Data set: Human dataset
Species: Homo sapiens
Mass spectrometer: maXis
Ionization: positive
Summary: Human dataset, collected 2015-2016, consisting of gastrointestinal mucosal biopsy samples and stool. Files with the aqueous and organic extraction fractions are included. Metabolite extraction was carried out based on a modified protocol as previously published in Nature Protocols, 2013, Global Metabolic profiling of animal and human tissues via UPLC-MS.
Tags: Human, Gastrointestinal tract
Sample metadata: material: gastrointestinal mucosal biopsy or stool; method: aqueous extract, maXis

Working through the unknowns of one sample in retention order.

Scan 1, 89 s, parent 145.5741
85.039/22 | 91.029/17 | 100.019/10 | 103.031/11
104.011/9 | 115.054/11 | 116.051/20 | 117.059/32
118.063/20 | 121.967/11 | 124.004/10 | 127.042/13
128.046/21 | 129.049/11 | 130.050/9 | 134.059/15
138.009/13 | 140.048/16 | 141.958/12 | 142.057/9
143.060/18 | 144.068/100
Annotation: No confident formula. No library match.

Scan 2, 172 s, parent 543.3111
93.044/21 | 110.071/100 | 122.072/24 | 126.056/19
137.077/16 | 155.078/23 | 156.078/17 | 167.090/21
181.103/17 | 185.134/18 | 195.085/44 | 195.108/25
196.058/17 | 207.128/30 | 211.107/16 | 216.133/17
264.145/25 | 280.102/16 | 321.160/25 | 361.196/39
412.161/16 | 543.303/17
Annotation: Fragments with one fitting formula: 126.056 C6H8NO2+. No confident formula. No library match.

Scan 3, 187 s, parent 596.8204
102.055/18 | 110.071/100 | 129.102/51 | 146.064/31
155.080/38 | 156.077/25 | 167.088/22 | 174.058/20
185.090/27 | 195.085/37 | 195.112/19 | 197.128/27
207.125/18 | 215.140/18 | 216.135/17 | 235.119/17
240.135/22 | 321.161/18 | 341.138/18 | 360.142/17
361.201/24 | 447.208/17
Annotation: Fragments with one fitting formula: 102.055 C4H8NO2+. No confident formula. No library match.

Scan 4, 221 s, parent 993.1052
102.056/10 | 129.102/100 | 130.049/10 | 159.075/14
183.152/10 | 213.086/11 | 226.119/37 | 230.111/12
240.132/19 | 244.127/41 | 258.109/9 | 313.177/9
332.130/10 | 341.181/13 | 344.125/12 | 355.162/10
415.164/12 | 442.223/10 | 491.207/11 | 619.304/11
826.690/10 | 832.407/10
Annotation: Fragments with one fitting formula: 130.049 C5H8NO3+, 102.056 C4H8NO2+. No confident formula. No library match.

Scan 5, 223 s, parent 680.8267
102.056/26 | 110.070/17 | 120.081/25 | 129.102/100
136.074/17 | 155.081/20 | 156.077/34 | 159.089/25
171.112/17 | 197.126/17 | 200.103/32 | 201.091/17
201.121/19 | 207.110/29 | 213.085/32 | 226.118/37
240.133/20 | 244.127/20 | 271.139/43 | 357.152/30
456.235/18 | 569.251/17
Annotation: Fragments with one fitting formula: 120.081 C8H10N+, 102.056 C4H8NO2+. Commonly read as 120.081 (phenylalanine immonium), though other structures fit. No confident formula. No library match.

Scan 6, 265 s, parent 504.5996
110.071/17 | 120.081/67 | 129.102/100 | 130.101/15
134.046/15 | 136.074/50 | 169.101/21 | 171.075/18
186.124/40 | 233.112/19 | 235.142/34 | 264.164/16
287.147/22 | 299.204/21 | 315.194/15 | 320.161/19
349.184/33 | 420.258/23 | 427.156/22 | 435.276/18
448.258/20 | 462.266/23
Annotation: Fragments with one fitting formula: 169.101 C13H13+, 120.081 C8H10N+. Commonly read as 120.081 (phenylalanine immonium), though other structures fit. No confident formula. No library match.

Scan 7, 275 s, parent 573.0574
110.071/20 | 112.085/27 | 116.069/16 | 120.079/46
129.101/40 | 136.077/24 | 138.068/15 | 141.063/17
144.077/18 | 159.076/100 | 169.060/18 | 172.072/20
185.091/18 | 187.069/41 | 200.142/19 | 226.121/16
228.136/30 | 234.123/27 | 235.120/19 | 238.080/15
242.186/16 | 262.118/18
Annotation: Fragments with one fitting formula: 116.069 C5H10NO2+. No confident formula. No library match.

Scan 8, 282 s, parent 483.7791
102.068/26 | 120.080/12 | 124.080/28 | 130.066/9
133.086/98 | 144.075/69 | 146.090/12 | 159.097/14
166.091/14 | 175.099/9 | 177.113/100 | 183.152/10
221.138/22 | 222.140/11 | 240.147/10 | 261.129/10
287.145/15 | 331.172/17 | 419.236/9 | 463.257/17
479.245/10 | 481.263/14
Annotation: Fragments with one fitting formula: 144.075 C5H10N3O2+, 120.080 C8H10N+. No confident formula. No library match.

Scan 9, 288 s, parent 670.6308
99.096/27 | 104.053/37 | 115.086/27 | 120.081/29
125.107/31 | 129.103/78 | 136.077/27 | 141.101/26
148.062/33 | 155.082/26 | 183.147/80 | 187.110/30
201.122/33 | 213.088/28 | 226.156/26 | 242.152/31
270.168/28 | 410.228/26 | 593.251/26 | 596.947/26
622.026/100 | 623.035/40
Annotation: Fragments with one fitting formula: 129.103 C6H13N2O+, 120.081 C8H10N+, 115.086 C5H11N2O+. Commonly read as 120.081 (phenylalanine immonium), though other structures fit. No confident formula. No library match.

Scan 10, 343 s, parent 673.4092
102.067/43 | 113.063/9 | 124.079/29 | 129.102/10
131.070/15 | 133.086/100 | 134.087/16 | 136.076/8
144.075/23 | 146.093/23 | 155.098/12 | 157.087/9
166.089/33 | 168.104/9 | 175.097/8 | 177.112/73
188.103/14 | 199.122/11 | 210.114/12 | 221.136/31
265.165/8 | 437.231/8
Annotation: Fragments with one fitting formula: 144.075 C5H10N3O2+. No confident formula. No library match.

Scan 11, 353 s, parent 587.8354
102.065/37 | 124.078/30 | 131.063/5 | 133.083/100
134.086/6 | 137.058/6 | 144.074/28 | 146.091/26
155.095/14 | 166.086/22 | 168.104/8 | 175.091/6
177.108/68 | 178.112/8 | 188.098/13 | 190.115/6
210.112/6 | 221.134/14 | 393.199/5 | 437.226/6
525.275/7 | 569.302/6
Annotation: Fragments with one fitting formula: 146.091 C5H12N3O2+, 102.065 C3H8N3O+. No confident formula. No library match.

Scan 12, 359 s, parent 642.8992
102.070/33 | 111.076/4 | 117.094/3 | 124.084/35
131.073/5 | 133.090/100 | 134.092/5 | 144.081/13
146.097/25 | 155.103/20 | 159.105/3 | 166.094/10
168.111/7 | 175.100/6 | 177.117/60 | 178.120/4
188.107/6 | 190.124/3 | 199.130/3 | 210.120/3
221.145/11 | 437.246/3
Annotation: Fragments with one fitting formula: 146.097 C10H12N+, 144.081 C10H10N+. No confident formula. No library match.

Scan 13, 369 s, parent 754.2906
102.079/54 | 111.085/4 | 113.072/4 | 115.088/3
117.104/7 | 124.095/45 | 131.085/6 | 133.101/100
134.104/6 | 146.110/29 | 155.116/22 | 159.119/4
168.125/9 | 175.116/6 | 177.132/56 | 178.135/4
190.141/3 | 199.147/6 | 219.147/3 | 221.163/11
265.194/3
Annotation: Fragments with one fitting formula: 133.101 C10H13+, 131.085 C10H11+. No confident formula. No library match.

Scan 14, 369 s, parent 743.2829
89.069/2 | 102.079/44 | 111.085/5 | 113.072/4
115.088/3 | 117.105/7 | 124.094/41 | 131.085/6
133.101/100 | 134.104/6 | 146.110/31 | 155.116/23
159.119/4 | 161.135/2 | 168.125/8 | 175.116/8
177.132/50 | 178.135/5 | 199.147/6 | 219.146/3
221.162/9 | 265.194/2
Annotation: Fragments with one fitting formula: 133.101 C10H13+, 131.085 C10H11+. No confident formula. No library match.

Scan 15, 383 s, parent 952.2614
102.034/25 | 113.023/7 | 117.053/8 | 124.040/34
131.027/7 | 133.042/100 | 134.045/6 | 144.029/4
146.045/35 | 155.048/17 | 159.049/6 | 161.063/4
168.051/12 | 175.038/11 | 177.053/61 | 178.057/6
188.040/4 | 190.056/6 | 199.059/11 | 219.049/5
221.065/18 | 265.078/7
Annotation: Fragments with one fitting formula: 124.040 C6H6NO2+, 113.023 C5H5O3+, 102.034 C7H4N+. No confident formula. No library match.

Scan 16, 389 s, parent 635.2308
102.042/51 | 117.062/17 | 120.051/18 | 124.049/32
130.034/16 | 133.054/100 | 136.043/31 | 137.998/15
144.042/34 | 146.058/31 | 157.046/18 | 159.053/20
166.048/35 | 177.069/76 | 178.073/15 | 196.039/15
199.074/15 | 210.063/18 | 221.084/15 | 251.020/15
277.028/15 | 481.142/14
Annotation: No confident formula. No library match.

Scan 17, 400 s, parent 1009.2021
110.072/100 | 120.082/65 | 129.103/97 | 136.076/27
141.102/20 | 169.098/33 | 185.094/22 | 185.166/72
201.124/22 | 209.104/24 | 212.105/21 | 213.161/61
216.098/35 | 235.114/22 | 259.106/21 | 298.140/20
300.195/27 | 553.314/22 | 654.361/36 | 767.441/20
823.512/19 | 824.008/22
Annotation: Fragments with one fitting formula: 136.076 C8H10NO+, 129.103 C6H13N2O+, 120.082 C8H10N+. Commonly read as 136.076 (tyrosine immonium), 120.082 (phenylalanine immonium), though other structures fit. No confident formula. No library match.

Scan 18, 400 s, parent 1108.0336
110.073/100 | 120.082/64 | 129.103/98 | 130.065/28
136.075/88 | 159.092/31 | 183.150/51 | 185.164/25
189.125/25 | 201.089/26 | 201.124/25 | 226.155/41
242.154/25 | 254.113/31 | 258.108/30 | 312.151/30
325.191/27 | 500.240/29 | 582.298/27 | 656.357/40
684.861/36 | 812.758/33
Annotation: Fragments with one fitting formula: 130.065 C9H8N+, 129.103 C6H13N2O+. Commonly read as 130.065 (indole methylene), though other structures fit. No confident formula. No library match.

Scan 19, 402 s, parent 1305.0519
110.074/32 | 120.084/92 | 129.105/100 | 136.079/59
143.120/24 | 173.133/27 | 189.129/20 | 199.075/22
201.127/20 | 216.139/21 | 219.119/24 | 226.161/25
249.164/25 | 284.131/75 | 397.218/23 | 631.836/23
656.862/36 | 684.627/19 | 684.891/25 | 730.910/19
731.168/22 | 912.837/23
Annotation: Fragments with one fitting formula: 173.133 C13H17+. No confident formula. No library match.

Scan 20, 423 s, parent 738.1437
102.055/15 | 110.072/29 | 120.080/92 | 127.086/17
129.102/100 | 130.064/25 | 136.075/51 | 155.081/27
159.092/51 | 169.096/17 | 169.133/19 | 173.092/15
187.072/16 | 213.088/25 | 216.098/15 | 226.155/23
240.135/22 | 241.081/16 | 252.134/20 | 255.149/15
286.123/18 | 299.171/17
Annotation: Fragments with one fitting formula: 120.080 C8H10N+, 102.055 C4H8NO2+. Commonly read as 120.080 (phenylalanine immonium), though other structures fit. No confident formula. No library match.

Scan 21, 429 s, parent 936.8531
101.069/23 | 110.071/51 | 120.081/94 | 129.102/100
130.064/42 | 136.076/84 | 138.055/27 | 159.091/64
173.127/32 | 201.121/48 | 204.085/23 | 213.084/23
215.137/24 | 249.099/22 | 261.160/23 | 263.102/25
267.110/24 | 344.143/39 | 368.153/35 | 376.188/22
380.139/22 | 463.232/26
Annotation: Fragments with one fitting formula: 120.081 C8H10N+, 101.069 C4H9N2O+. Commonly read as 120.081 (phenylalanine immonium), though other structures fit. No confident formula. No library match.

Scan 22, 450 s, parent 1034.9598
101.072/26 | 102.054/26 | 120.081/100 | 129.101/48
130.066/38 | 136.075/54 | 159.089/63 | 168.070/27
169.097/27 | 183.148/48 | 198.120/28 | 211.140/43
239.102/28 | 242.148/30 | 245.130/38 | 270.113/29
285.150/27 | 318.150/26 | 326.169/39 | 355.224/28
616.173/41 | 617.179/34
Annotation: Fragments with one fitting formula: 130.066 C9H8N+, 120.081 C8H10N+, 102.054 C4H8NO2+. Commonly read as 130.066 (indole methylene), 120.081 (phenylalanine immonium), though other structures fit. No confident formula. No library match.
